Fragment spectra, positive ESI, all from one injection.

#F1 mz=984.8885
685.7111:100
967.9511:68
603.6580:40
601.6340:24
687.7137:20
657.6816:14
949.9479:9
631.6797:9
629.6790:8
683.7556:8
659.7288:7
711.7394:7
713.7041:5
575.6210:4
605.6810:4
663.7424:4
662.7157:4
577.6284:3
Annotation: Best ion formula, uncertain: C63H118NO6+. This scan alone may not settle the call. Retention time: 72.7 min.

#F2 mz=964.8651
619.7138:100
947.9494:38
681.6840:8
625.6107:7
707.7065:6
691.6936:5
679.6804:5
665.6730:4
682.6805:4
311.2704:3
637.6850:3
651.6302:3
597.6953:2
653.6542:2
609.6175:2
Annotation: Best ion formula, uncertain: C63H114NO5+. Retention time: 72.7 min.
Assigned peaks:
- 619.7138 C44H91+
- 625.6107 C40H81O4+
- 691.6936 C46H91O3+
- 707.7065 C50H91O+

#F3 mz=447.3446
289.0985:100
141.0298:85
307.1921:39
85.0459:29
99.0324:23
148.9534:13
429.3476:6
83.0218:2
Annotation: Best ion formula, uncertain: C28H47O4+. This scan alone may not settle the call. Much of the strong signal is not assigned to this ion. Retention time: 72.7 min.

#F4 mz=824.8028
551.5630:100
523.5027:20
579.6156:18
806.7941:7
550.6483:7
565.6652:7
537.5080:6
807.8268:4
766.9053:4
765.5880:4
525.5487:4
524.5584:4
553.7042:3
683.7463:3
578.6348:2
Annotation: Best ion formula, uncertain: C52H106NO5+. This scan alone may not settle the call. Retention time: 72.7 min.
Assigned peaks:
- 806.7941 C52H104NO4+ (H2O lost)

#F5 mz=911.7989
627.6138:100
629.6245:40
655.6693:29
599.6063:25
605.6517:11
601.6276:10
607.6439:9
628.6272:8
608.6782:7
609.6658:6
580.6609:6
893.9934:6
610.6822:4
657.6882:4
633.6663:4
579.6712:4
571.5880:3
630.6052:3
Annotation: The ion is C57H108NaO6+. This scan alone may not settle the call. Retention time: 72.7 min.

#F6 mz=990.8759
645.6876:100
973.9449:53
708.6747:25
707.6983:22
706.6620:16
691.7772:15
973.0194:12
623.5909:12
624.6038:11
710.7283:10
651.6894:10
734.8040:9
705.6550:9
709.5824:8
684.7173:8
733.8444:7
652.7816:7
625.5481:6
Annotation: Best ion formula, uncertain: C65H116NO5+. Retention time: 72.8 min.
Assigned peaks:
- 645.6876 C45H89O+
- 705.6550 C49H85O2+
- 706.6620 C49H86O2+•
- 708.6747 C49H88O2+•
- 710.7283 C50H94O+•

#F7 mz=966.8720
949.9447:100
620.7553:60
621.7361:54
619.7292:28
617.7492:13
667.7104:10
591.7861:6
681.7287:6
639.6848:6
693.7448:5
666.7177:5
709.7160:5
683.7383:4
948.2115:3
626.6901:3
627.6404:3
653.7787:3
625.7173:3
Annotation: Best ion formula, uncertain: C63H114NO5+. What was isolated is the M+2 isotope of that ion. Retention time: 72.8 min.

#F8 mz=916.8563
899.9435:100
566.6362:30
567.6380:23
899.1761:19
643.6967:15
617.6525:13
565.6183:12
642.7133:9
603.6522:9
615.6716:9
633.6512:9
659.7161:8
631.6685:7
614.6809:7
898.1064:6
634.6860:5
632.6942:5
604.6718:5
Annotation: Best ion formula, uncertain: C59H112NO5+. What was isolated is the M+2 isotope of that ion. Retention time: 72.8 min.

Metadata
Sample origin: Homo sapiens
Mass spectrometer: LTQ Orbitrap Velos
Study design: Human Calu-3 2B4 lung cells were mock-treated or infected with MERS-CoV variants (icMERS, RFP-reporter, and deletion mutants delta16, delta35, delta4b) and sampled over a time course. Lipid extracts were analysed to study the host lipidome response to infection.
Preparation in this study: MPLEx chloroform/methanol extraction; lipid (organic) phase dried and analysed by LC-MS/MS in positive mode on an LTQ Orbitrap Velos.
Sample: treatment: MERS-CoV delta4b mutant infection; time: 0 hours; material: Calu-3 2B4 cells; method: lipidomics, positive mode
Project: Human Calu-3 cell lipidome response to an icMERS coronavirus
